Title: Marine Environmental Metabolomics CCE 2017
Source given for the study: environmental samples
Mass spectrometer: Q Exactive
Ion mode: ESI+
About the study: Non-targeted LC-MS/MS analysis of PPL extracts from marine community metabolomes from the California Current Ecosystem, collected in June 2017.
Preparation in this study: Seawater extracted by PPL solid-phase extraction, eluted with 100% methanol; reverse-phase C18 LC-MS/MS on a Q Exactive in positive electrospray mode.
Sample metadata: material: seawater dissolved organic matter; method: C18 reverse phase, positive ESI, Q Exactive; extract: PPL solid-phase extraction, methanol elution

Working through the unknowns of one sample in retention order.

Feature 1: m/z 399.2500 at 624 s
399.2510   79 C18H40O7P+ precursor, 381.3129   73, 358.1503   50, 299.1614   379 C12H28O6P+ loss of C6H12O,
199.0731   999 C6H16O5P+, 155.1068   219 C9H15O2+, 143.0106   162 C2H8O5P+, 125.0000   57 C2H6O4P+,
123.0806   42 C8H11O+, 113.0961   100 C7H13O+, 109.0650   324 C7H9O+, 101.0962   367 C6H13O+,
98.9843   173 H4O4P+, 97.0649   357 C6H9O+, 95.0858   66 C7H11+, 83.0857   307 C6H11+
Likely Tri(butoxyethyl)phosphate, CCCCOCCOP(=O)(OCCOCCCC)OCCOCCCC (C18H39O7P, [M+H]+). Estimated probability 0.90.
Ranked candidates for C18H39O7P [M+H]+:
  Tri(butoxyethyl)phosphate, CCCCOCCOP(=O)(OCCOCCCC)OCCOCCCC 0.90
  other 0.10

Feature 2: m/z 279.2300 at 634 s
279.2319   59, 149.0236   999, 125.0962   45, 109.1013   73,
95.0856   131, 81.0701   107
Ion formula probably C18H31O2+. Some main peaks are unassigned, so the spectrum may be mixed.

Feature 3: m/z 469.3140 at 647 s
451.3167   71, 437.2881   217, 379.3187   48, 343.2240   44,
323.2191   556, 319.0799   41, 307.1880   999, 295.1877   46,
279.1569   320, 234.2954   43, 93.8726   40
Mass differences fit CH4O to 437.2881. Ranked ion formulas (unconfirmed): C24H46NaO7+, score 0.49.

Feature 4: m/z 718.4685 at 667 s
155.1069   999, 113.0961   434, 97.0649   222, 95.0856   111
Ranked ion formulas (unconfirmed): C44H64NO7+, score 0.66. If right, neutral C44H63NO7, [M+H]+. Assuming C44H64NO7+: fragment formulas: 155.1069 C9H15O2+, 113.0961 C7H13O+, 97.0649 C6H9O+, 95.0856 C7H11+.

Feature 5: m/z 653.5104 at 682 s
635.4992   103 C37H67N2O6+ loss of H2O, 520.1348   245, 413.3015   196 C22H41N2O5+, 395.2913   346 C22H39N2O4+,
326.2698   102 C19H36NO3+, 308.2581   619 C19H34NO2+, 298.2730   56, 280.2637   477 C18H34NO+,
251.2374   149 C17H31O+, 233.2269   182 C17H29+, 149.1329   93 C11H17+, 145.0610   999 C5H9N2O3+,
137.1326   102 C10H17+, 135.1169   137 C10H15+, 123.1173   56 C9H15+, 121.1011   159 C9H13+,
116.0344   160 C4H6NO3+, 111.1170   59 C8H15+, 109.1014   129 C8H13+, 106.0500   615 C3H8NO3+,
97.1013   221 C7H13+, 95.0855   194 C7H11+, 88.0393   60 C3H6NO2+, 83.0858   110 C6H11+,
81.0702   114 C6H9+
Tentatively CCCCCC=CCCCCCCCC(=O)OC(CCCCCCCC)CCCCCCCC(=O)NCC(=O)NC(CO)C(=O)O or a related isomer (C37H68N2O7, [M+H]+). Class: Carboxylic acids and derivatives. Estimated probability 0.53.
Ranked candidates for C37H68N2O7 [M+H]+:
  CC(C)CCCCCCCC=CCCC(=O)OC(CCCCCCCCCCCC(C)C)CC(=O)NCC(=O)NC(CO)C(=O)O 0.30
  CCCCCC=CCCCCCCCC(=O)OC(CCCCCCCC)CCCCCCCC(=O)NCC(=O)NC(CO)C(=O)O 0.08
  other 0.62

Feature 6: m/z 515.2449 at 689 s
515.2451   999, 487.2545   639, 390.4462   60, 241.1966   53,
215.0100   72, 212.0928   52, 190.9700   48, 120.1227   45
Ion formula probably C33H31N4O2+. Another ion of the same compound would help confirm this.

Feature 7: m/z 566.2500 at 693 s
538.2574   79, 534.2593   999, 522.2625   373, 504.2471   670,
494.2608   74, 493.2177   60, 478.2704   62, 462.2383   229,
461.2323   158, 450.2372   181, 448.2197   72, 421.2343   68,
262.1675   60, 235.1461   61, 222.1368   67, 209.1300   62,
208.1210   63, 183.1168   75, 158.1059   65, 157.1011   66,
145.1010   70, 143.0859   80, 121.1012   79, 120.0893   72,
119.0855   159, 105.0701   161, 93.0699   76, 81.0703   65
Small ions: 157.1011 C12H13+, 145.1010 C11H13+, 143.0859 C11H11+, 121.1012 C9H13+, 119.0855 C9H11+, 105.0701 C8H9+, 93.0699 C7H9+, 81.0703 C6H9+.

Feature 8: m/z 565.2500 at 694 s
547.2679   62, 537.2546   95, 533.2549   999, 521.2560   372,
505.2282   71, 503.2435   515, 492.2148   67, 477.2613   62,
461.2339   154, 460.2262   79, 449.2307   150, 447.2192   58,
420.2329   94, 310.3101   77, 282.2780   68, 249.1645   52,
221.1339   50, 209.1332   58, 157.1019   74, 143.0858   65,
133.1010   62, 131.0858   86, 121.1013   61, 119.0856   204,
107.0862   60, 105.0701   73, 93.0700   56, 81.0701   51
Small ions: 157.1019 C12H13+, 143.0858 C11H11+, 133.1010 C10H13+, 131.0858 C10H11+, 121.1013 C9H13+, 119.0856 C9H11+, 107.0862 C8H11+, 105.0701 C8H9+, 93.0700 C7H9+, 81.0701 C6H9+.

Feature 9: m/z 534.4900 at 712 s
516.4781   137 C34H62NO2+ loss of H2O, 516.2500   58, 461.2346   105, 352.3235   71,
278.2481   196 C18H32NO+, 262.2536   70 C18H32N+, 260.2375   999 C18H30N+, 256.2635   263 C16H34NO+,
243.2112   148 C18H27+, 215.1798   41 C16H23+, 159.1168   106 C12H15+, 145.1015   71 C11H13+,
133.1016   40 C10H13+, 131.0855   65 C10H11+, 123.1169   65 C9H15+, 119.0858   66 C9H11+,
117.0701   55 C9H9+, 109.1013   89 C8H13+, 96.0808   50 C6H10N+, 95.0857   134 C7H11+,
94.0652   46 C6H8N+, 82.0654   72 C5H8N+, 81.0702   149 C6H9+, 79.0545   62 C6H7+
Tentatively the lipid Cer 34:3;O2 (C34H63NO3, [M+H]+). Estimated probability 0.63.
